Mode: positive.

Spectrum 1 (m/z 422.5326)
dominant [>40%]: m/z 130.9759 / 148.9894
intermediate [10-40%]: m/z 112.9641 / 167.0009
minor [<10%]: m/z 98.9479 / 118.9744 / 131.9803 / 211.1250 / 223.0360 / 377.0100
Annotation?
Likely inorganic or metal-containing ion. Retention 2 s.

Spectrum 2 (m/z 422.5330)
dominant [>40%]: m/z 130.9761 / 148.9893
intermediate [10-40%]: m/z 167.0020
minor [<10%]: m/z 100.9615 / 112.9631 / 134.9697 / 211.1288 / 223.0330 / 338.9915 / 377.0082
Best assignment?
Likely inorganic or metal-containing ion. Retention 7 s.

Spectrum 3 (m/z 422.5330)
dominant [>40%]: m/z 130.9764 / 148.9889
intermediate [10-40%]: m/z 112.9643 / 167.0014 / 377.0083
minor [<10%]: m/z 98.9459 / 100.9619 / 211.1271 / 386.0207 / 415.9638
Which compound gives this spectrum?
Likely inorganic or metal-containing ion. Retention 9 s.

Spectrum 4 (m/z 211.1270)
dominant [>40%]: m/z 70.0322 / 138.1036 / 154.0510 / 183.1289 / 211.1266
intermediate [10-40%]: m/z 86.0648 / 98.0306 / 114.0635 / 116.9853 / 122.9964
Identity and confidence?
Formula: undetermined. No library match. Retention 9 s.

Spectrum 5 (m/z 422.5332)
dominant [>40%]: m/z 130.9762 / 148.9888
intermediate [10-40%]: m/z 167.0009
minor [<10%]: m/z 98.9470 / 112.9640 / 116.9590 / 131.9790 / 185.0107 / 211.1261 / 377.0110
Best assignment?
Likely inorganic or metal-containing ion. Retention 10 s.

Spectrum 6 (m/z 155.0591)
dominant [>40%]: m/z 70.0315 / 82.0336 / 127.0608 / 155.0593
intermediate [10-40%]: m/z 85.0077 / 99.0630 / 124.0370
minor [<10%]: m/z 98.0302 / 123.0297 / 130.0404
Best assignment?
Formula: undetermined. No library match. Retention 24 s.

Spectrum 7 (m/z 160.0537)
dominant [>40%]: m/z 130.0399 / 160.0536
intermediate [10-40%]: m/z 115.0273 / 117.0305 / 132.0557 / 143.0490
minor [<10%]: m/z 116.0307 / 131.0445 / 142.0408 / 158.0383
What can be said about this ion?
Formula: undetermined. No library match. Retention 31 s.

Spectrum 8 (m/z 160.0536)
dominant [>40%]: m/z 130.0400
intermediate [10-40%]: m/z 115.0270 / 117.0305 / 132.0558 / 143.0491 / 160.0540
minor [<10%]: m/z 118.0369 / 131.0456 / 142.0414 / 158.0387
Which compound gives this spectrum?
Formula: undetermined. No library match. Retention 33 s.

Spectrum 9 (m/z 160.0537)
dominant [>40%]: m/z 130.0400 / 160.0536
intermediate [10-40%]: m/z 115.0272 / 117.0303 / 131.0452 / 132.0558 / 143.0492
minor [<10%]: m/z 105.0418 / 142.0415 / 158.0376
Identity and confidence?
Formula: undetermined. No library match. Retention 34 s.

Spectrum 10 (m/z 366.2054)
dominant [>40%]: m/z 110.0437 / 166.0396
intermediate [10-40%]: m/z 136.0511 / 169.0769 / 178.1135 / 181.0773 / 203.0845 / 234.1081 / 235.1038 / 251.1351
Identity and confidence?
Formula: undetermined. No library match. Retention 36 s.

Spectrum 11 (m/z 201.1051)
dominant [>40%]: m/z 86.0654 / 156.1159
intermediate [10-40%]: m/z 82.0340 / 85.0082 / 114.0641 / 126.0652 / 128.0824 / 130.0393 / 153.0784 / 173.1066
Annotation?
Formula: undetermined. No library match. Retention 37 s.

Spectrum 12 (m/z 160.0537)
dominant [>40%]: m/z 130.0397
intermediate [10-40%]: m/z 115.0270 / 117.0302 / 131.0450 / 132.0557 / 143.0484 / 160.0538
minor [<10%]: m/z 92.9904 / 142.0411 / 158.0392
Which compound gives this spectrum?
Formula: undetermined. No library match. Retention 37 s.

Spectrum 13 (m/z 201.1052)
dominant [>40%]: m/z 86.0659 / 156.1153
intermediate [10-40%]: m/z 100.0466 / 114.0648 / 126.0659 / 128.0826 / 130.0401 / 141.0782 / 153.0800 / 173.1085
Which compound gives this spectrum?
Formula: undetermined. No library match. Retention 39 s.

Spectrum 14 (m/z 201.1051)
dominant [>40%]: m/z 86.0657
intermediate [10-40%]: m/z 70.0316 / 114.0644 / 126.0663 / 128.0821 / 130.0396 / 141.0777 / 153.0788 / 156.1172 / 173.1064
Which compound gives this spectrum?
Formula: undetermined. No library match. Retention 40 s.

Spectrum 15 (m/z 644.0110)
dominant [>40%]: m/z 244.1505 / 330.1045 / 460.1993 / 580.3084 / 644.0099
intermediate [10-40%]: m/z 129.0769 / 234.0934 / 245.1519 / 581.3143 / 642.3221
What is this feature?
Formula: undetermined. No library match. Retention 44 s.

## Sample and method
Organism: Micrococcus sp.
Acquired on: impact HD
Sample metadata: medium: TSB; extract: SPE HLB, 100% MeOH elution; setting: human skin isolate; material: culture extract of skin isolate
Title: Human Skin Microbiome Isolates
Accession: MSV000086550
